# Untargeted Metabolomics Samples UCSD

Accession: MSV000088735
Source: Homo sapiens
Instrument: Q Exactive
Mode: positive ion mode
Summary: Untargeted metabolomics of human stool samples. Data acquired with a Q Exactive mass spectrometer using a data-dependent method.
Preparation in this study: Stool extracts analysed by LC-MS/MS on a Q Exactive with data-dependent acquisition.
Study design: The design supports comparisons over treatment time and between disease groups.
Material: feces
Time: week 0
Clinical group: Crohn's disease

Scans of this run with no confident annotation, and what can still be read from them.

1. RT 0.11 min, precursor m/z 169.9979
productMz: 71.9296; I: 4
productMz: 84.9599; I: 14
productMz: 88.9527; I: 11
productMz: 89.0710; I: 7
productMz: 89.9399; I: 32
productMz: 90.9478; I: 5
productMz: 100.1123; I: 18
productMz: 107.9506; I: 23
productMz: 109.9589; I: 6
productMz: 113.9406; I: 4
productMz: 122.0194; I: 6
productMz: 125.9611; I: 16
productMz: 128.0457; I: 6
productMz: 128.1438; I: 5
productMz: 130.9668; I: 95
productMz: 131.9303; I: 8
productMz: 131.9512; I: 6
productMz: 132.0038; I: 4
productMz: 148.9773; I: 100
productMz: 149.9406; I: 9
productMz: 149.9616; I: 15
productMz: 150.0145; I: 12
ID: Likely inorganic or metal-containing ion. (p = 0.80)

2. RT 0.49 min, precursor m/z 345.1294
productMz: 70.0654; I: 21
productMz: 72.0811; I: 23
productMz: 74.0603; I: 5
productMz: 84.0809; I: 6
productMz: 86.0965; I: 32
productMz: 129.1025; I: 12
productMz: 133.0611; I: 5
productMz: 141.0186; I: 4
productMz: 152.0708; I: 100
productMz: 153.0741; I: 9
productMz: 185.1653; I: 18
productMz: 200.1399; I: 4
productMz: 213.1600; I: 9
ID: Tentatively Acetaminophen glucuronide, CC(=O)Nc1ccc(OC2OC(C(=O)O)C(O)C(O)C2O)cc1 or a related isomer (C14H17NO8, [M+NH4]+). Likely class: Organooxygen compounds. (p = 0.63).
Annotated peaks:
  70.0654: C4H8N+
  72.0811: C4H10N+
  74.0603: C3H8NO+
  84.0809: C5H10N+
  86.0965: C5H12N+
  129.1025: C6H13N2O+
  133.0611: C4H9N2O3+
  141.0186: C6H5O4+
  152.0708: C8H10NO2+
  213.1600: C11H21N2O2+
Candidates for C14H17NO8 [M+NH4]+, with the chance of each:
  Acetaminophen glucuronide, CC(=O)Nc1ccc(OC2OC(C(=O)O)C(O)C(O)C2O)cc1 0.63
  something else 0.37

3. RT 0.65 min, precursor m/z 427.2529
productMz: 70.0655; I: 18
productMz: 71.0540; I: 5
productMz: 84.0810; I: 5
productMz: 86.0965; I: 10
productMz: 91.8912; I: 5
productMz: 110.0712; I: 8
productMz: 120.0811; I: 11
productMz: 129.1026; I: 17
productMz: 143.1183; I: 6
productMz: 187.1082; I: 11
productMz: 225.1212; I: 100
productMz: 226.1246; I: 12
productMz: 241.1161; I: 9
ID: Ion formula probably C18H36N4NaO6+. This ion alone may not settle the call. (p = 0.89).
Annotated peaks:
  70.0655: C4H8N+
  84.0810: C5H10N+
  86.0965: C5H12N+
  110.0712: C5H8N3+
  120.0811: C8H10N+
  129.1026: C6H13N2O+
  143.1183: C7H15N2O+
  187.1082: C8H15N2O3+
  225.1212: C9H18N2NaO3+
  241.1161: C9H18N2NaO4+

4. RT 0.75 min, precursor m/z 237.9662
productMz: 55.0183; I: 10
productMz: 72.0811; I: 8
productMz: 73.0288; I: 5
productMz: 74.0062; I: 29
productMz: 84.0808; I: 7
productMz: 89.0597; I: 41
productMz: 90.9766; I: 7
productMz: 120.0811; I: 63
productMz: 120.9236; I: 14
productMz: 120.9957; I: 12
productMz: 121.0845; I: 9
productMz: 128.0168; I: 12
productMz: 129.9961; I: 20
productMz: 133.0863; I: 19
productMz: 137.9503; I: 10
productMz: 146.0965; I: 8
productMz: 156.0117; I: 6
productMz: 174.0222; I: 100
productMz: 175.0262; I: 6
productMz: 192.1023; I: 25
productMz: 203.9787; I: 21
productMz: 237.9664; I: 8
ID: Ion formula probably C6H8NO3S3+. This ion alone may not settle the call. (p = 0.76).
Annotated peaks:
  55.0183: C3H3O+
  73.0288: C3H5O2+
  74.0062: C2H4NS+
  120.9957: C3H5O3S+
  128.0168: C5H6NOS+
  129.9961: C4H4NO2S+
  137.9503: C2H4NS3+
  156.0117: C6H6NO2S+ (loss of H2OS2)
  174.0222: C6H8NO3S+ (loss of S2)
  203.9787: C6H6NO3S2+ (loss of H2S)
  237.9664: C6H8NO3S3+ precursor

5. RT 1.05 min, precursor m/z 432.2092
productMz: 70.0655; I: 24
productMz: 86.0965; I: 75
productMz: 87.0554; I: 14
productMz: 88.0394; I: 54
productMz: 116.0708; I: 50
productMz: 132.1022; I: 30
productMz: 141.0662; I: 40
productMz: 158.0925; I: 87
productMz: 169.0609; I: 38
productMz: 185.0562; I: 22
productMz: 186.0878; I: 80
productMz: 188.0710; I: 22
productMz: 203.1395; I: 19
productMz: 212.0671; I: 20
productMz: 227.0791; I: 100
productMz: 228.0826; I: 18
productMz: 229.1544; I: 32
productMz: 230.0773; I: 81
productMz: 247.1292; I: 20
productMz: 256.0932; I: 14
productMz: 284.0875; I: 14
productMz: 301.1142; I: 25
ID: Ion formula probably C17H30N5O8+. (p = 0.60).
Annotated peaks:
  70.0655: C4H8N+
  86.0965: C5H12N+
  87.0554: C3H7N2O+
  88.0394: C3H6NO2+
  116.0708: C5H10NO2+
  132.1022: C6H14NO2+
  141.0662: C6H9N2O2+
  158.0925: C6H12N3O2+
  169.0609: C7H9N2O3+
  185.0562: C7H9N2O4+
  186.0878: C7H12N3O3+
  188.0710: C11H10NO2+
  203.1395: C9H19N2O3+
  212.0671: C8H10N3O4+
  227.0791: C10H13NO5+•
  229.1544: C11H21N2O3+
  230.0773: C8H12N3O5+
  247.1292: C10H19N2O5+
  256.0932: C10H14N3O5+
  284.0875: C11H14N3O6+
  301.1142: C11H17N4O6+

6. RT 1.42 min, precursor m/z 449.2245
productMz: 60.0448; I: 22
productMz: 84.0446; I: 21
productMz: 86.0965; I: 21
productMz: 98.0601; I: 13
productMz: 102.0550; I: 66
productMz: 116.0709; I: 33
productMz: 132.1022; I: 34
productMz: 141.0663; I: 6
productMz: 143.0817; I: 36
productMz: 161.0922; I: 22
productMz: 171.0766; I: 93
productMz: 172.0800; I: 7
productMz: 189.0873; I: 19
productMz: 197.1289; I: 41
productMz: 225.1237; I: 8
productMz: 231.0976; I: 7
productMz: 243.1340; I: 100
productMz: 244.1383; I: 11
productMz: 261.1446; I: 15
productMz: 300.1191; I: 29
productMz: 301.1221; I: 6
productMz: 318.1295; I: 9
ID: C18H33N4O9+; most likely C18H32N4O9 as [M+H]+. No structure assigned. (p = 0.85).
Annotated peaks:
  60.0448: C2H6NO+
  84.0446: C4H6NO+
  86.0965: C5H12N+
  98.0601: C5H8NO+
  102.0550: C4H8NO2+
  116.0709: C5H10NO2+
  132.1022: C6H14NO2+
  141.0663: C6H9N2O2+
  143.0817: C6H11N2O2+
  161.0922: C6H13N2O3+
  171.0766: C7H11N2O3+
  189.0873: C7H13N2O4+
  197.1289: C10H17N2O2+
  225.1237: C11H17N2O3+
  231.0976: C9H15N2O5+
  243.1340: C11H19N2O4+
  261.1446: C11H21N2O5+
  300.1191: C12H18N3O6+
  318.1295: C12H20N3O7+
Candidates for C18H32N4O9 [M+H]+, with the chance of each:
  CC(C)CC(NC(=O)C(CCC(=O)O)NC(=O)C(NC(=O)C(N)CO)C(C)O)C(=O)O (in silico) 0.11
  CCC(C)C(NC(=O)C(CCC(=O)O)NC(=O)C(NC(=O)C(N)CO)C(C)O)C(=O)O (in silico) 0.05
  something else 0.84

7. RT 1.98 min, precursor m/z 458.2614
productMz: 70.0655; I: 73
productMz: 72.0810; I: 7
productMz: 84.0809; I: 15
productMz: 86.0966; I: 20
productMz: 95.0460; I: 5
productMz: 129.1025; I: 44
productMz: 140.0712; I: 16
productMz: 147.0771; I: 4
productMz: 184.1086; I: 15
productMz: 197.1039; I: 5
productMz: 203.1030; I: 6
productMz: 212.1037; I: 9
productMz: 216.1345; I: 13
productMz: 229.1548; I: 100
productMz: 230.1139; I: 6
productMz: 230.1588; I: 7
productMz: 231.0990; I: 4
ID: C20H36N5O7+; most likely C20H35N5O7 as [M+H]+. No structure assigned. (p = 0.73).
Annotated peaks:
  70.0655: C4H8N+
  72.0810: C4H10N+
  84.0809: C5H10N+
  86.0966: C5H12N+
  129.1025: C6H13N2O+
  140.0712: C7H10NO2+
  147.0771: C5H11N2O3+
  184.1086: C8H14N3O2+
  197.1039: C8H13N4O2+
  203.1030: C8H15N2O4+
  212.1037: C9H14N3O3+
  216.1345: C9H18N3O3+
  229.1548: C11H21N2O3+
  230.1139: C9H16N3O4+
Candidates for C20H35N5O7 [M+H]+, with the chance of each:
  CCC(C)C(NC(=O)C1CCCN1C(=O)C(CCC(N)=O)NC(=O)C(N)C(C)O)C(=O)O (in silico) 0.07
  CCC(C)C(NC(=O)C1CCCN1C(=O)C(NC(=O)C(N)CCC(N)=O)C(C)O)C(=O)O (in silico) 0.03
  something else 0.90

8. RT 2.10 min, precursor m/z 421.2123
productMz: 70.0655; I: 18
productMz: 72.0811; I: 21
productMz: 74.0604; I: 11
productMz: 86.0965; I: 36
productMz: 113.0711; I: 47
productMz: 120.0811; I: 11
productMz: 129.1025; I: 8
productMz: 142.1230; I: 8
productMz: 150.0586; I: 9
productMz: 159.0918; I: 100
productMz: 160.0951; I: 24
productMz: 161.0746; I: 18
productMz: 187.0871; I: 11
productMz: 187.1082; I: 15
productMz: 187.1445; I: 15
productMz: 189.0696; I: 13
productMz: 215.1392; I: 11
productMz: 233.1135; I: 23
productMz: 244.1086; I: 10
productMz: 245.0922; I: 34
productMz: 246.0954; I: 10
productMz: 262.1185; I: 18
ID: Small ions: 159.0918 C10H11N2+, 142.1230 C8H16NO+, 129.1025 C6H13N2O+, 120.0811 C8H10N+, 113.0711 C5H9N2O+, 86.0965 C5H12N+, 74.0604 C3H8NO+, 72.0811 C4H10N+, 70.0655 C4H8N+. Commonly read as 159.0918 (tryptophan immonium), 86.0965 (leucine or isoleucine immonium), 70.0655 (proline immonium), though other structures fit. Candidate ion formulas, none certain: C17H33N4O6S+ 0.11. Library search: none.

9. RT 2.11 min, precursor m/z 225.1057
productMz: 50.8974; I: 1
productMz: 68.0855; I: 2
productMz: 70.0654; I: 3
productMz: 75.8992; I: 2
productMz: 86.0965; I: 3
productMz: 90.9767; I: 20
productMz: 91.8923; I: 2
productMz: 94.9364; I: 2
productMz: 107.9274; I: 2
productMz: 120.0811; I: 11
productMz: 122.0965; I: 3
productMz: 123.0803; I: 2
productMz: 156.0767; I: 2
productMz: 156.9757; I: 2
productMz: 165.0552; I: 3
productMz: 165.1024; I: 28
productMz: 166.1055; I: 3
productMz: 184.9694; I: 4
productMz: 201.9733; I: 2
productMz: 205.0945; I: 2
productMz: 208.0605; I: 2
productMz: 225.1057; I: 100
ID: Small ions: 165.1024 C9H13N2O+, 156.0767 C6H10N3O2+, 123.0803 C8H11O+, 122.0965 C8H12N+, 120.0811 C8H10N+, 86.0965 C5H12N+, 70.0654 C4H8N+. Commonly read as 120.0811 (phenylalanine immonium), though other structures fit. No confident formula. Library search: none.

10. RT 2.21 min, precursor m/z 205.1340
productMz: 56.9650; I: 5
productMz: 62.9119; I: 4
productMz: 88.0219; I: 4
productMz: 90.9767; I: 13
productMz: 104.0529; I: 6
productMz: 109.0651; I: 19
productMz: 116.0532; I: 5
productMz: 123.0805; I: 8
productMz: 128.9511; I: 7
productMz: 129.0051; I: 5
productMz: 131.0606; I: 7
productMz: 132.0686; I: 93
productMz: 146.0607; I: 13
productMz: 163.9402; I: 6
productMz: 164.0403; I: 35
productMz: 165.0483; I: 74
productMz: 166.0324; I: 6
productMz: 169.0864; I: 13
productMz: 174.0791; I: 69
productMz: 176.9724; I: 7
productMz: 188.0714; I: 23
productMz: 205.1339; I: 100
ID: Neutral losses: C3H9N to 146.0607. Small ions: 131.0606 C8H7N2+, 123.0805 C8H11O+, 109.0651 C7H9O+. No confident formula. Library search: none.

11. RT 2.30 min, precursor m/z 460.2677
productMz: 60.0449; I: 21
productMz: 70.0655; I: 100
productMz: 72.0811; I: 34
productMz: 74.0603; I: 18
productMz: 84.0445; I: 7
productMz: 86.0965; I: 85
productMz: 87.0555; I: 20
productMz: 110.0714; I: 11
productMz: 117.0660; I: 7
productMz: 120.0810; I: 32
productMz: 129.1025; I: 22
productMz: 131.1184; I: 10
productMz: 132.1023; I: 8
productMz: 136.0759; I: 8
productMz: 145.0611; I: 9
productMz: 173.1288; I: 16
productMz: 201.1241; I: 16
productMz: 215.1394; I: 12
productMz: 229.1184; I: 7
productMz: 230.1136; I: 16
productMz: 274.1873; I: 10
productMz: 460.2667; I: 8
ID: Small ions: 173.1288 C8H17N2O2+, 145.0611 C5H9N2O3+, 136.0759 C8H10NO+, 132.1023 C6H14NO2+, 131.1184 C6H15N2O+, 129.1025 C6H13N2O+, 120.0810 C8H10N+, 117.0660 C4H9N2O2+, 110.0714 C5H8N3+, 87.0555 C3H7N2O+, 86.0965 C5H12N+, 84.0445 C4H6NO+, 74.0603 C3H8NO+, 72.0811 C4H10N+, 70.0655 C4H8N+, 60.0449 C2H6NO+. Commonly read as 120.0810 (phenylalanine immonium), 86.0965 (leucine or isoleucine immonium), 70.0655 (proline immonium), though other structures fit. No confident formula. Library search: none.

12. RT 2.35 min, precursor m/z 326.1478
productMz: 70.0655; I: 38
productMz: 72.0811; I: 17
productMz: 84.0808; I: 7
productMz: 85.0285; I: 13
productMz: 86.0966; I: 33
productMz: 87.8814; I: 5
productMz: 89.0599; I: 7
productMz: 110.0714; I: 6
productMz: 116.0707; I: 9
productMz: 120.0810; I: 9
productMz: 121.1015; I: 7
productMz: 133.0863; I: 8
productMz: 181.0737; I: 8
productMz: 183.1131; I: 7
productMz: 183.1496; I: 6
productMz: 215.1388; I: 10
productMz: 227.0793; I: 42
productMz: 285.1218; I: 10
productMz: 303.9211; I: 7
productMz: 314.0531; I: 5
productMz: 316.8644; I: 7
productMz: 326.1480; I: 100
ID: Tentatively Val-trp, CC(C)C(N)C(=O)NC(Cc1c[nH]c2ccccc12)C(=O)O or a related isomer (C16H21N3O3, [M+Na]+). Likely class: Carboxylic acids and derivatives. This ion alone may not settle the call. (p = 0.56).
Annotated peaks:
  70.0655: C4H8N+
  72.0811: C4H10N+
  84.0808: C5H10N+
  85.0285: C4H5O2+
  86.0966: C5H12N+
  110.0714: C5H8N3+
  116.0707: C5H10NO2+
  120.0810: C8H10N+
  121.1015: C9H13+
  181.0737: C10H10N2Na+
  183.1131: C9H15N2O2+
  183.1496: C10H19N2O+
  215.1388: C10H19N2O3+
  227.0793: C11H12N2NaO2+ (loss of C5H9NO)
  285.1218: C14H18N2NaO3+ (loss of C2H3N)
  326.1480: C16H21N3NaO3+ precursor

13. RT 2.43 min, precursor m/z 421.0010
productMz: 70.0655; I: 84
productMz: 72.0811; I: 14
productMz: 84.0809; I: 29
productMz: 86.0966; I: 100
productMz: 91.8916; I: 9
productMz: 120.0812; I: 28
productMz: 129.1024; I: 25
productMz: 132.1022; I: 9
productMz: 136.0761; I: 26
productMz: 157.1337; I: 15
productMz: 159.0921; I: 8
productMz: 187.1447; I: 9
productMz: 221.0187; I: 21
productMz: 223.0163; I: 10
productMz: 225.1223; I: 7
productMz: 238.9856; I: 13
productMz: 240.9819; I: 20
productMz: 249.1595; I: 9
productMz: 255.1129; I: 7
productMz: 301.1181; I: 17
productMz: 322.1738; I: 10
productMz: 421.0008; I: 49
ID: Small ions: 159.0921 C10H11N2+, 157.1337 C8H17N2O+, 136.0761 C8H10NO+, 132.1022 C6H14NO2+, 129.1024 C6H13N2O+, 120.0812 C8H10N+, 86.0966 C5H12N+, 84.0809 C5H10N+, 72.0811 C4H10N+, 70.0655 C4H8N+. Commonly read as 136.0761 (tyrosine immonium), 120.0812 (phenylalanine immonium), 86.0966 (leucine or isoleucine immonium), though other structures fit. No confident formula. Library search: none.

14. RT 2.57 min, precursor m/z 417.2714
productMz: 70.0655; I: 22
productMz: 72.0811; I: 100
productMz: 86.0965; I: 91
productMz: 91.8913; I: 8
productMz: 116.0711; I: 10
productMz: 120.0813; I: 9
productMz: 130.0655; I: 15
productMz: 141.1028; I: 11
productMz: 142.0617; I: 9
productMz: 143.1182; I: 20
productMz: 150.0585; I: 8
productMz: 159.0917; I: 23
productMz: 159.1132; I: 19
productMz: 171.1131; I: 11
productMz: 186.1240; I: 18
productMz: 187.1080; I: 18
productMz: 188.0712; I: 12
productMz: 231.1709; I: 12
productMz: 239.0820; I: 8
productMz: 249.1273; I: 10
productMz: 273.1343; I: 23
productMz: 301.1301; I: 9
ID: C19H37N4O6+; most likely C19H36N4O6 as [M+H]+. No structure assigned. A better scan would help confirm this. (p = 0.78).
Annotated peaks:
  70.0655: C4H8N+
  72.0811: C4H10N+
  86.0965: C5H12N+
  116.0711: C5H10NO2+
  120.0813: C8H10N+
  130.0655: C9H8N+
  141.1028: C7H13N2O+
  142.0617: C5H8N3O2+
  143.1182: C7H15N2O+
  159.0917: C10H11N2+
  159.1132: C7H15N2O2+
  171.1131: C8H15N2O2+
  186.1240: C8H16N3O2+
  187.1080: C8H15N2O3+
  188.0712: C11H10NO2+
  231.1709: C11H23N2O3+
  273.1343: C13H21O6+

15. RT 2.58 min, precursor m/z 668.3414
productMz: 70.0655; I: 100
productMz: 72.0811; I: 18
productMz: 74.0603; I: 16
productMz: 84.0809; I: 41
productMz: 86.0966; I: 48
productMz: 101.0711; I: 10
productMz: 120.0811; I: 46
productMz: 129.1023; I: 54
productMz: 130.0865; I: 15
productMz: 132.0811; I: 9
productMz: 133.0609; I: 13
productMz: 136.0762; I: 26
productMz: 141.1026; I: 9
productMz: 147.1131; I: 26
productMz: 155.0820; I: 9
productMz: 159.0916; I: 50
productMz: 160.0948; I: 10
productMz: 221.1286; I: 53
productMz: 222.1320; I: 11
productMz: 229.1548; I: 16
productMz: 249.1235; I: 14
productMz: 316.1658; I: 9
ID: Ion formula probably C33H46N7O8+. This ion alone may not settle the call. (p = 0.58).
Annotated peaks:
  70.0655: C4H8N+
  72.0811: C4H10N+
  74.0603: C3H8NO+
  84.0809: C5H10N+
  86.0966: C5H12N+
  101.0711: C4H9N2O+
  120.0811: C8H10N+
  129.1023: C6H13N2O+
  130.0865: C6H12NO2+
  132.0811: C9H10N+
  133.0609: C4H9N2O3+
  136.0762: C8H10NO+
  141.1026: C7H13N2O+
  147.1131: C6H15N2O2+
  155.0820: C7H11N2O2+
  159.0916: C10H11N2+
  221.1286: C12H17N2O2+
  229.1548: C11H21N2O3+
  249.1235: C13H17N2O3+
  316.1658: C17H22N3O3+

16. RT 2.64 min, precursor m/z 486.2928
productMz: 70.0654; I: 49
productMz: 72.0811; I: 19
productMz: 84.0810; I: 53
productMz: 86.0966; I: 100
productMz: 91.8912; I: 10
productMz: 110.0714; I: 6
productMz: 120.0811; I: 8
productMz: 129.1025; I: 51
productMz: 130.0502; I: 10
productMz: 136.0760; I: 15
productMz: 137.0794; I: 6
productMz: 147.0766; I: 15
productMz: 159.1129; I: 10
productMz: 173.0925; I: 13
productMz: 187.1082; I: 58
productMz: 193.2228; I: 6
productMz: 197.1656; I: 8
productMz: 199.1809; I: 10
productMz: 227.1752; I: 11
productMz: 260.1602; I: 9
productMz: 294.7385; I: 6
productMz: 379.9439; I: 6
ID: C22H40N5O7+; most likely C22H39N5O7 as [M+H]+. No structure assigned. A better scan would help confirm this. (p = 0.88).
Annotated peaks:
  70.0654: C4H8N+
  72.0811: C4H10N+
  84.0810: C5H10N+
  86.0966: C5H12N+
  110.0714: C5H8N3+
  120.0811: C8H10N+
  129.1025: C6H13N2O+
  130.0502: C5H8NO3+
  136.0760: C8H10NO+
  147.0766: C5H11N2O3+
  159.1129: C7H15N2O2+
  173.0925: C7H13N2O3+
  187.1082: C8H15N2O3+
  197.1656: C11H21N2O+
  199.1809: C11H23N2O+
  227.1752: C12H23N2O2+
  260.1602: C11H22N3O4+

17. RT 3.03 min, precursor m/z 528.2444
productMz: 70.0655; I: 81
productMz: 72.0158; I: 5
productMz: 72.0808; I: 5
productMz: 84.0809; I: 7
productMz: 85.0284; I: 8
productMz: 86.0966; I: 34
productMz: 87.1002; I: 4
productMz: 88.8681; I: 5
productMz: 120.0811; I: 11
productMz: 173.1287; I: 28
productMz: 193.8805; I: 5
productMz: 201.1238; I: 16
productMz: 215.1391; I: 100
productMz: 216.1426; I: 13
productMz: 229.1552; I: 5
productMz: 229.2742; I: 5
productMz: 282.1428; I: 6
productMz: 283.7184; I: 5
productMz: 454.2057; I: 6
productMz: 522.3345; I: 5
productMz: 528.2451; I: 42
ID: Small ions: 173.1287 C8H17N2O2+, 120.0811 C8H10N+, 86.0966 C5H12N+, 85.0284 C4H5O2+, 84.0809 C5H10N+, 70.0655 C4H8N+. Commonly read as 86.0966 (leucine or isoleucine immonium), 70.0655 (proline immonium), though other structures fit. No confident formula. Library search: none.

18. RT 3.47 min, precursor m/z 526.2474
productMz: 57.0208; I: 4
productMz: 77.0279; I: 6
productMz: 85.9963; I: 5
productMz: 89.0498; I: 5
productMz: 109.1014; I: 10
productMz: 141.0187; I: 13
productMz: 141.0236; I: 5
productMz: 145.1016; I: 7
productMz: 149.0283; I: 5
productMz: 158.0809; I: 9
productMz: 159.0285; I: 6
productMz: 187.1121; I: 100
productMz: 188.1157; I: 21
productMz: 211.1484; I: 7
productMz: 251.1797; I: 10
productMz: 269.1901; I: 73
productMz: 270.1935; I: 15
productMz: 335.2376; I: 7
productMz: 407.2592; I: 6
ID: Small ions: 158.0809 C7H12NO3+, 145.1016 C11H13+, 141.0187 C6H5O4+, 109.1014 C8H13+. No confident formula. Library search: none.

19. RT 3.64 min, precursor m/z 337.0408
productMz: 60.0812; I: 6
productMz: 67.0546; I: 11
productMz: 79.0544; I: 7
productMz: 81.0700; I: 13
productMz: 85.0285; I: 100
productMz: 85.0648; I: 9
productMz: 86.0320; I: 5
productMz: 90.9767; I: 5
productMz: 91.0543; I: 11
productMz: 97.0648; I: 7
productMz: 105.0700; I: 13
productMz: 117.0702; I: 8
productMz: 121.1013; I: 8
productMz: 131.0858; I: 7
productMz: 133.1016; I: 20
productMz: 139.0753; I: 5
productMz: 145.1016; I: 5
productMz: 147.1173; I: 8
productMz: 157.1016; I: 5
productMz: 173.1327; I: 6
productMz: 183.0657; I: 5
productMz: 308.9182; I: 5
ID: C16H14KN2O2S+; most likely C16H14N2O2S as [M+K]+. No structure assigned. This ion alone may not settle the call. (p = 0.86).
Annotated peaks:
  67.0546: C5H7+
  79.0544: C6H7+
  81.0700: C6H9+
  85.0285: C4H5O2+
  85.0648: C5H9O+
  91.0543: C7H7+
  97.0648: C6H9O+
  105.0700: C8H9+
  117.0702: C9H9+
  131.0858: C10H11+
  139.0753: C8H11O2+
  157.1016: C12H13+

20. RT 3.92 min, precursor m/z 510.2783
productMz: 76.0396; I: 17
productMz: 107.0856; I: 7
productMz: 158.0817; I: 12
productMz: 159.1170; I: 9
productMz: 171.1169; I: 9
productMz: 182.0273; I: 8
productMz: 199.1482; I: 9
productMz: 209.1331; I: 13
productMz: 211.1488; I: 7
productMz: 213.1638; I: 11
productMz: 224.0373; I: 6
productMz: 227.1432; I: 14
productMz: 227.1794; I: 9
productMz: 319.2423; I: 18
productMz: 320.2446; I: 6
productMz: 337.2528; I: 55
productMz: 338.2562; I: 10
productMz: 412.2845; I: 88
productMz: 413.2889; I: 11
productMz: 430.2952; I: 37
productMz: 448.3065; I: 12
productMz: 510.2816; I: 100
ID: Small ions: 171.1169 C13H15+, 159.1170 C12H15+, 158.0817 C7H12NO3+, 107.0856 C8H11+, 76.0396 C2H6NO2+. No confident formula. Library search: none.

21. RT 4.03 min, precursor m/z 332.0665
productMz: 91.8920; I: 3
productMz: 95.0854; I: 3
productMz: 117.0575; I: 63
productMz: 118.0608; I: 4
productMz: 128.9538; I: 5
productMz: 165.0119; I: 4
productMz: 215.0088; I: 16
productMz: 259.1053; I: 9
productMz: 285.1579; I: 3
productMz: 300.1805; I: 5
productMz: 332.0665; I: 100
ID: Candidate ion formulas, none certain: C18H10N3O4+ 0.09. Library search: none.

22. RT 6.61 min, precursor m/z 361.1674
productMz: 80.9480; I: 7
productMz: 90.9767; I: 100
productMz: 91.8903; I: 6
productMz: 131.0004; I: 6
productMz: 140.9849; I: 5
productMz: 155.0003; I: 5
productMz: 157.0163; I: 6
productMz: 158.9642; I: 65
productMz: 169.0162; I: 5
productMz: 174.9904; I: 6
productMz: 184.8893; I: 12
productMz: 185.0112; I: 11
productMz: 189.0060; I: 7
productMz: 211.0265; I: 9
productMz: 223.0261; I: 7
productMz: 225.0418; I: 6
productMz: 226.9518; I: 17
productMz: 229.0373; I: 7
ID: Reads as iron adduct ion (FeC17H32NO2Na+). (p = 0.51)

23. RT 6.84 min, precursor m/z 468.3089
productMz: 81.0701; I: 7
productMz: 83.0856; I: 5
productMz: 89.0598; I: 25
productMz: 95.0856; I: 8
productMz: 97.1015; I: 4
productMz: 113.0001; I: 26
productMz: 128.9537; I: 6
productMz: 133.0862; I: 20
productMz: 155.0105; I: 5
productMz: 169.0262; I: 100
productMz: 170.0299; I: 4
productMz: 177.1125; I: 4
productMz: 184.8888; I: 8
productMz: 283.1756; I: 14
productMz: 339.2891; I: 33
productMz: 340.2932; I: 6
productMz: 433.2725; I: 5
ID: C22H47NO7P+; most likely C22H43O7P as [M+NH4]+. No structure assigned. (p = 0.77).
Annotated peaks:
  81.0701: C6H9+
  83.0856: C6H11+
  89.0598: C4H9O2+
  95.0856: C7H11+
  97.1015: C7H13+
  113.0001: CH6O4P+
  133.0862: C6H13O3+
  155.0105: C3H8O5P+
  169.0262: C4H10O5P+
  177.1125: C8H17O4+
  339.2891: C21H39O3+
  433.2725: C22H42O6P+ (loss of H2O + NH3)
Candidates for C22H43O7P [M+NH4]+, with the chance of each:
  CCCCCCCCC=CCCCCCCCC(=O)OCC(O)COP(=O)(O)OC 0.22
  CCCCCCCCC=CCCCCCCCC(=O)OC(CO)COP(=O)(O)OC 0.16
  (2-methoxy-3-phosphonooxypropyl) (Z)-octadec-9-enoate, CCCCCCCCC=CCCCCCCCC(=O)OCC(COP(=O)(O)O)OC 0.05
  something else 0.57

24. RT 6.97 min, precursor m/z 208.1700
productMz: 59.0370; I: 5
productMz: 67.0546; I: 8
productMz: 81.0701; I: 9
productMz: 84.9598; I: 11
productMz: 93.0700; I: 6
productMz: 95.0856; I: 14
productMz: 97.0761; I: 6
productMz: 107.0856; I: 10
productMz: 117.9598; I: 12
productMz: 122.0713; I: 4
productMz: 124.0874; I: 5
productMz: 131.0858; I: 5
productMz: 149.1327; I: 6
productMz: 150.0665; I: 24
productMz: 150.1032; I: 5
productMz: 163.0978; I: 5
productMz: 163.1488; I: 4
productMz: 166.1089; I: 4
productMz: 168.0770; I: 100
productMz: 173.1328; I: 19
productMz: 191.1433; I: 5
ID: Ion formula probably C13H22NO+. Some main peaks are unassigned, so the spectrum may be mixed.
